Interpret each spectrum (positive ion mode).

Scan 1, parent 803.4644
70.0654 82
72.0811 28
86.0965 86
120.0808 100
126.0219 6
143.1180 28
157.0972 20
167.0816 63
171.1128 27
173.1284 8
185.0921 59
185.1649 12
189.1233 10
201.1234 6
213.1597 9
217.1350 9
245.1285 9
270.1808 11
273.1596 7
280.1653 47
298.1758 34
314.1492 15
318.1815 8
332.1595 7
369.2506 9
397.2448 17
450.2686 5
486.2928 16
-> Best ion formula, uncertain: C39H63N8O10+. Eluted at 222 s.
Peaks: m/z 70.0654 C4H8N+; m/z 72.0811 C4H10N+; m/z 86.0965 C5H12N+; m/z 120.0808 C8H10N+; m/z 143.1180 C7H15N2O+; m/z 157.0972 C7H13N2O2+; m/z 167.0816 C8H11N2O2+; m/z 171.1128 C8H15N2O2+; m/z 173.1284 C8H17N2O2+; m/z 185.0921 C8H13N2O3+; m/z 185.1649 C10H21N2O+; m/z 189.1233 C8H17N2O3+; m/z 201.1234 C9H17N2O3+; m/z 213.1597 C11H21N2O2+; m/z 245.1285 C14H17N2O2+; m/z 270.1808 C13H24N3O3+; m/z 273.1596 C16H21N2O2+; m/z 280.1653 C14H22N3O3+; m/z 298.1758 C14H24N3O4+; m/z 318.1815 C17H24N3O3+; m/z 486.2928 C22H40N5O7+

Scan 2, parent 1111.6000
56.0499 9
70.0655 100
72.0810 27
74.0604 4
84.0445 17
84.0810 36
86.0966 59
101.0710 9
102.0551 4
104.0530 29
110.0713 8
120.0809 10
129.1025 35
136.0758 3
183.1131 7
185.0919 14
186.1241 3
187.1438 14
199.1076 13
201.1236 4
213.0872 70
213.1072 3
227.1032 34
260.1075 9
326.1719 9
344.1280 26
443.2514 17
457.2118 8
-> Best ion formula, uncertain: C52H84N10NaO15+. This ion alone may not settle the call. Eluted at 229 s.
Peaks: m/z 56.0499 C3H6N+; m/z 70.0655 C4H8N+; m/z 72.0810 C4H10N+; m/z 84.0445 C4H6NO+; m/z 84.0810 C5H10N+; m/z 86.0966 C5H12N+; m/z 101.0710 C4H9N2O+; m/z 110.0713 C5H8N3+; m/z 120.0809 C8H10N+; m/z 183.1131 C9H15N2O2+; m/z 185.0919 C8H13N2O3+; m/z 187.1438 C9H19N2O2+; m/z 199.1076 C9H15N2O3+; m/z 213.0872 C9H13N2O4+

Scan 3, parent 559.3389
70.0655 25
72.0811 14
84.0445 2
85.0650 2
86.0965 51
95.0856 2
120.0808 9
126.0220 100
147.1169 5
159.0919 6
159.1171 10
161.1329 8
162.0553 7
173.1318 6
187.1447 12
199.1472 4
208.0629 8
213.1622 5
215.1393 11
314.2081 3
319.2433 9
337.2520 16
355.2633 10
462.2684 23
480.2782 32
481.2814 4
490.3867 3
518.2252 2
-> Best ion formula, uncertain: C28H51N2O7S+. Eluted at 224 s.
Ranked candidates for C28H47NO7S [M+NH4]+: CC(CCC(=O)NCCS(=O)(=O)O)C1CCC2C3C(=O)CC4CC(OCCO)CCC4(C)C3CCC12C (in silico): 0.11; none of these: 0.89
Peaks: m/z 70.0655 C4H8N+; m/z 72.0811 C4H10N+; m/z 86.0965 C5H12N+; m/z 120.0808 C8H10N+; m/z 126.0220 C2H8NO3S+; m/z 147.1169 C11H15+; m/z 159.0919 C10H11N2+; m/z 159.1171 C12H15+; m/z 161.1329 C12H17+; m/z 162.0553 C9H8NO2+; m/z 173.1318 C13H17+; m/z 187.1447 C9H19N2O2+; m/z 215.1393 C10H19N2O3+; m/z 337.2520 C16H37N2O3S+; m/z 462.2684 C26H40NO4S+; m/z 480.2782 C26H42NO5S+

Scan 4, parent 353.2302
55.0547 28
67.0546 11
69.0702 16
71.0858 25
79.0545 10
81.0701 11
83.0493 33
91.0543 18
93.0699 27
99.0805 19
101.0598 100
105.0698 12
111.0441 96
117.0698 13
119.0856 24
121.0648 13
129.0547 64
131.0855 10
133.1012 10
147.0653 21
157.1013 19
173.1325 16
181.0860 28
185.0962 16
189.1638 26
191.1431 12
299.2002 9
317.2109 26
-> [M+H]+ of C20H32O5; a weak lead is PGI2, CCCCCC(O)C=CC1C(O)CC2OC(=CCCCC(=O)O)CC21 or something close to it. Eluted at 231 s.
Ranked candidates: 6-keto-PGF1a, CCCCCC(O)C=CC1C(O)CC(O)C1CC(=O)CCCCC(=O)O as [M+H-H2O]+: 0.30; PGI2, CCCCCC(O)C=CC1C(O)CC2OC(=CCCCC(=O)O)CC21 as [M+H]+: 0.19; none of these: 0.51
Peaks: m/z 55.0547 C4H7+; m/z 67.0546 C5H7+; m/z 69.0702 C5H9+; m/z 71.0858 C5H11+; m/z 79.0545 C6H7+; m/z 81.0701 C6H9+; m/z 83.0493 C5H7O+; m/z 91.0543 C7H7+; m/z 93.0699 C7H9+; m/z 99.0805 C6H11O+; m/z 101.0598 C5H9O2+; m/z 105.0698 C8H9+; m/z 111.0441 C6H7O2+; m/z 117.0698 C9H9+; m/z 119.0856 C9H11+; m/z 121.0648 C8H9O+; m/z 129.0547 C6H9O3+; m/z 131.0855 C10H11+; m/z 133.1012 C10H13+; m/z 147.0653 C6H11O4+; m/z 157.1013 C12H13+; m/z 173.1325 C13H17+; m/z 181.0860 C10H13O3+; m/z 185.0962 C13H13O+; m/z 189.1638 C14H21+; m/z 191.1431 C13H19O+; m/z 299.2002 C20H27O2+; m/z 317.2109 C20H29O3+

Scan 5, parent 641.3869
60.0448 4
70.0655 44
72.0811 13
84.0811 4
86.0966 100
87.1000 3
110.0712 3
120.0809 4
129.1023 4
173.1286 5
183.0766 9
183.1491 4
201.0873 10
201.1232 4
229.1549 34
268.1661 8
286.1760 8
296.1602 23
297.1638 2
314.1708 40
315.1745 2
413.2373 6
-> Likely formula C30H52N6O9 ([M+H]+, ion C30H53N6O9+). Eluted at 227 s.
Peaks: m/z 60.0448 C2H6NO+; m/z 70.0655 C4H8N+; m/z 72.0811 C4H10N+; m/z 86.0966 C5H12N+; m/z 120.0809 C8H10N+; m/z 173.1286 C8H17N2O2+; m/z 183.0766 C8H11N2O3+; m/z 201.0873 C8H13N2O4+; m/z 201.1232 C9H17N2O3+; m/z 229.1549 C11H21N2O3+; m/z 268.1661 C13H22N3O3+; m/z 286.1760 C13H24N3O4+; m/z 296.1602 C14H22N3O4+; m/z 314.1708 C14H24N3O5+

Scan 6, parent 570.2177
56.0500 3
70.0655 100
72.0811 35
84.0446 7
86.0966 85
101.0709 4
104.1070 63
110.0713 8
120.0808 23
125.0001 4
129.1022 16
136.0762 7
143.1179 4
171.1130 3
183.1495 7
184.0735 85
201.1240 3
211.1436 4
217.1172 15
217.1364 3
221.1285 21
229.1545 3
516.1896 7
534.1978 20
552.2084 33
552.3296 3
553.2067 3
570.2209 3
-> Precursor loses H2O to 552.2084, 2 H2O to 534.1978. Low-mass fragments fit 136.0762 C8H10NO+, 120.0808 C8H10N+, 110.0713 C5H8N3+, 104.1070 C5H14NO+, 86.0966 C5H12N+, 84.0446 C4H6NO+, 72.0811 C4H10N+, 70.0655 C4H8N+. Eluted at 225 s.

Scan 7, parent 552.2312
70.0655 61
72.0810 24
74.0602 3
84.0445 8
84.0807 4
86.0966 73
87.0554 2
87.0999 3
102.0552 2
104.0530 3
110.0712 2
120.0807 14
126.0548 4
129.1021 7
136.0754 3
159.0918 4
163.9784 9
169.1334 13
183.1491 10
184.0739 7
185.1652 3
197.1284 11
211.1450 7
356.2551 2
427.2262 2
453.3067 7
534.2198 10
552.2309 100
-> Precursor loses H2O to 534.2198. Low-mass fragments fit 159.0918 C10H11N2+, 120.0807 C8H10N+, 86.0966 C5H12N+, 84.0807 C5H10N+, 84.0445 C4H6NO+, 72.0810 C4H10N+, 70.0655 C4H8N+. Formula candidates: C27H35N3NaO8+ (score 0.44, explains 86%); C24H34N5O10+ (score 0.08, explains 86%). Eluted at 229 s.

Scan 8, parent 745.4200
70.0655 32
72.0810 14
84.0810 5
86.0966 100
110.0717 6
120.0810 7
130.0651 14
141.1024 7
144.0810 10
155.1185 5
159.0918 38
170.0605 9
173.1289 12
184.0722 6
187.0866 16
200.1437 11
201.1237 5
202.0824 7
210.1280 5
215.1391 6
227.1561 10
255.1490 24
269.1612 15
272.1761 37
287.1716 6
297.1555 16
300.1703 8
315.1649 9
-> Low-mass fragments fit 173.1289 C8H17N2O2+, 159.0918 C10H11N2+, 144.0810 C10H10N+, 141.1024 C7H13N2O+, 130.0651 C9H8N+, 120.0810 C8H10N+, 86.0966 C5H12N+, 84.0810 C5H10N+, 72.0810 C4H10N+, 70.0655 C4H8N+. Eluted at 223 s.

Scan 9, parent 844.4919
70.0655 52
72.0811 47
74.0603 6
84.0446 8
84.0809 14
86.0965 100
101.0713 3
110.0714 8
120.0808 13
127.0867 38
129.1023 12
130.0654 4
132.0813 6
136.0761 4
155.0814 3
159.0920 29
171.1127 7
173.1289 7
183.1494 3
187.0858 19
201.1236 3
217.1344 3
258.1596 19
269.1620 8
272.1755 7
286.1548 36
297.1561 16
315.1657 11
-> Best ion formula, uncertain: C41H66N9O10+. Class: Polypeptides. This scan alone may not settle the call. Eluted at 230 s.
Peaks: m/z 70.0655 C4H8N+; m/z 72.0811 C4H10N+; m/z 74.0603 C3H8NO+; m/z 84.0446 C4H6NO+; m/z 84.0809 C5H10N+; m/z 86.0965 C5H12N+; m/z 110.0714 C5H8N3+; m/z 120.0808 C8H10N+; m/z 127.0867 C6H11N2O+; m/z 132.0813 C9H10N+; m/z 159.0920 C10H11N2+; m/z 171.1127 C8H15N2O2+; m/z 173.1289 C8H17N2O2+; m/z 258.1596 C15H20N3O+; m/z 269.1620 C12H21N4O3+; m/z 272.1755 C16H22N3O+; m/z 286.1548 C16H20N3O2+

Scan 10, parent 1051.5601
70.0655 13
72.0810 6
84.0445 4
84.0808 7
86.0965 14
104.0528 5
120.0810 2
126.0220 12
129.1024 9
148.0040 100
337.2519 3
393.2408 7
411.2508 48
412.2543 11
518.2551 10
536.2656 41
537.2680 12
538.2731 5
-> Low-mass fragments fit 86.0965 C5H12N+, 84.0808 C5H10N+, 72.0810 C4H10N+, 70.0655 C4H8N+. Eluted at 228 s.

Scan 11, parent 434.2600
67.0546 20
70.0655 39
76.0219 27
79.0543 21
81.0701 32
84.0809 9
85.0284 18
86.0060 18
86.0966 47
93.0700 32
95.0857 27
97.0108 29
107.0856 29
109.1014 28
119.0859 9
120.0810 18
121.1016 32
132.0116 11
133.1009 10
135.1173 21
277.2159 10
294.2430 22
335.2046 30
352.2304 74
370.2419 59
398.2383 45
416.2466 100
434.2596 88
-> Precursor loses 2 H2O to 398.2383. Low-mass fragments fit 135.1173 C10H15+, 133.1009 C10H13+, 121.1016 C9H13+, 120.0810 C8H10N+, 119.0859 C9H11+, 109.1014 C8H13+, 107.0856 C8H11+, 95.0857 C7H11+, 93.0700 C7H9+, 86.0966 C5H12N+, 85.0284 C4H5O2+, 84.0809 C5H10N+, 81.0701 C6H9+, 79.0543 C6H7+, 70.0655 C4H8N+, 67.0546 C5H7+. Eluted at 227 s.

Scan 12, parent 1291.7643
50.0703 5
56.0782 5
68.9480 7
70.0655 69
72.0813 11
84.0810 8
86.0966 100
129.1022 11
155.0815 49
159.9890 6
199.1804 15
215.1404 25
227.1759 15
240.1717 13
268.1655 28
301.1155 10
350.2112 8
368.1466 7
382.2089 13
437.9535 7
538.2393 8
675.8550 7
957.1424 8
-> Low-mass fragments fit 155.0815 C7H11N2O2+, 86.0966 C5H12N+, 84.0810 C5H10N+, 72.0813 C4H10N+, 70.0655 C4H8N+. Eluted at 231 s.

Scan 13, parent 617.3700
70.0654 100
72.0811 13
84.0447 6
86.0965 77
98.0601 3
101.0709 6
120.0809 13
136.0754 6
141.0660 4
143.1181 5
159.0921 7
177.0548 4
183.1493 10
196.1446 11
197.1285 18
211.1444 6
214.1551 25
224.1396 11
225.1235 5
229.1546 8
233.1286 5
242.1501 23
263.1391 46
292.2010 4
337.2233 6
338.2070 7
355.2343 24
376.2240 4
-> Low-mass fragments fit 159.0921 C10H11N2+, 120.0809 C8H10N+, 101.0709 C4H9N2O+, 86.0965 C5H12N+, 84.0447 C4H6NO+, 72.0811 C4H10N+, 70.0654 C4H8N+. Formula candidates: C36H49N4O5+ (score 0.09, explains 100%). Eluted at 223 s.

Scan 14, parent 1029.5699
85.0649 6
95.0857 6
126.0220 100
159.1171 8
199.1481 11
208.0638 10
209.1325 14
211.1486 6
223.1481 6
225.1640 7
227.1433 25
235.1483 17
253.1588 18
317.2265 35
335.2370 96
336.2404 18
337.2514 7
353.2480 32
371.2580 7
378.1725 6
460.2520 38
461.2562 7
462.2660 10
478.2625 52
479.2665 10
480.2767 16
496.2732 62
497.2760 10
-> Best ion formula, uncertain: C52H87N2O14S2+. What was isolated is the M+2 isotope of that ion. Eluted at 228 s.

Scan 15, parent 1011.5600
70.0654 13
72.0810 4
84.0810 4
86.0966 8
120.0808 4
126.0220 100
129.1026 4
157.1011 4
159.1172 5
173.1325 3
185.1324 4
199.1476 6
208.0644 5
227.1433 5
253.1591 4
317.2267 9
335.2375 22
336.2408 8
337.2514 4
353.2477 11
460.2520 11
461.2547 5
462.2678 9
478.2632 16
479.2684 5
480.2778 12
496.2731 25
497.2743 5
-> Low-mass fragments fit 159.1172 C12H15+, 86.0966 C5H12N+, 70.0654 C4H8N+. Eluted at 228 s.

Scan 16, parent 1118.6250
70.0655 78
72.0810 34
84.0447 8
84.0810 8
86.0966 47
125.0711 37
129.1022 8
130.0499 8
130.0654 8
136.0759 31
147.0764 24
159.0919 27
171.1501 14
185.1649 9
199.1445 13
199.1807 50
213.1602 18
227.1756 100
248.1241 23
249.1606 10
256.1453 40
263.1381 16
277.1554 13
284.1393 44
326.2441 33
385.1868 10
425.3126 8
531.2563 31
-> Best ion formula, uncertain: C56H84N11O13+. Eluted at 230 s.
Peaks: m/z 70.0655 C4H8N+; m/z 72.0810 C4H10N+; m/z 84.0447 C4H6NO+; m/z 84.0810 C5H10N+; m/z 86.0966 C5H12N+; m/z 125.0711 C6H9N2O+; m/z 130.0499 C5H8NO3+; m/z 130.0654 C9H8N+; m/z 136.0759 C8H10NO+; m/z 147.0764 C5H11N2O3+; m/z 159.0919 C10H11N2+; m/z 171.1501 C9H19N2O+; m/z 185.1649 C10H21N2O+; m/z 199.1445 C10H19N2O2+; m/z 199.1807 C11H23N2O+; m/z 213.1602 C11H21N2O2+; m/z 227.1756 C12H23N2O2+; m/z 248.1241 C9H18N3O5+; m/z 249.1606 C14H21N2O2+; m/z 256.1453 C15H18N3O+; m/z 263.1381 C12H17N5O2+•; m/z 277.1554 C15H21N2O3+; m/z 284.1393 C16H18N3O2+; m/z 326.2441 C17H32N3O3+

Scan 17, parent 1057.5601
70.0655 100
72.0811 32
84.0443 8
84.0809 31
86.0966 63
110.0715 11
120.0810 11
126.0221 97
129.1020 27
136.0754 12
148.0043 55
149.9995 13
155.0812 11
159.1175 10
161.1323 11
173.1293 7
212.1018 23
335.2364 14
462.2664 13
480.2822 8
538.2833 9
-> Low-mass fragments fit 161.1323 C12H17+, 159.1175 C12H15+, 120.0810 C8H10N+, 110.0715 C5H8N3+, 86.0966 C5H12N+, 84.0809 C5H10N+, 84.0443 C4H6NO+, 72.0811 C4H10N+, 70.0655 C4H8N+. Eluted at 227 s.

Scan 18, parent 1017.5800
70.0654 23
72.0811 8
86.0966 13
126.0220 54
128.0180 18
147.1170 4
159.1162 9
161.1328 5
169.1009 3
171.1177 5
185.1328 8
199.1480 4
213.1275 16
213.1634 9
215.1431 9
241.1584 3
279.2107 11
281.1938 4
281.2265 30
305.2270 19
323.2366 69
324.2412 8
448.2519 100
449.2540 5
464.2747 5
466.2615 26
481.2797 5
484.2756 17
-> Low-mass fragments fit 161.1328 C12H17+, 86.0966 C5H12N+, 72.0811 C4H10N+, 70.0654 C4H8N+. Eluted at 222 s.

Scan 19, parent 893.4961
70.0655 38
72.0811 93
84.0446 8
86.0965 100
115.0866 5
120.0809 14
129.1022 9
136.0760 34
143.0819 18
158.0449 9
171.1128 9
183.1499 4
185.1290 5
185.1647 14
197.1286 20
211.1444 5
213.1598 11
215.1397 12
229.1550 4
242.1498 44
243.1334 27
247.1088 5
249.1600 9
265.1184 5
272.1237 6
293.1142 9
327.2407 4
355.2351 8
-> Best ion formula, uncertain: C40H70N8NaO13+. This ion alone may not settle the call. Eluted at 222 s.
Peaks: m/z 70.0655 C4H8N+; m/z 72.0811 C4H10N+; m/z 84.0446 C4H6NO+; m/z 86.0965 C5H12N+; m/z 115.0866 C5H11N2O+; m/z 120.0809 C8H10N+; m/z 136.0760 C8H10NO+; m/z 143.0819 C6H11N2O2+; m/z 158.0449 C6H8NO4+; m/z 171.1128 C8H15N2O2+; m/z 183.1499 C10H19N2O+; m/z 185.1290 C9H17N2O2+; m/z 185.1647 C10H21N2O+; m/z 197.1286 C10H17N2O2+; m/z 211.1444 C11H19N2O2+; m/z 213.1598 C11H21N2O2+; m/z 215.1397 C10H19N2O3+; m/z 229.1550 C11H21N2O3+; m/z 242.1498 C11H20N3O3+; m/z 249.1600 C14H21N2O2+

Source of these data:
Organism: Mus musculus
Instrument: Q Exactive
This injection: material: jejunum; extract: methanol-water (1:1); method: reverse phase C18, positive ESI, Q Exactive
Study: ABX 3D Mouse Plates 1-16
MassIVE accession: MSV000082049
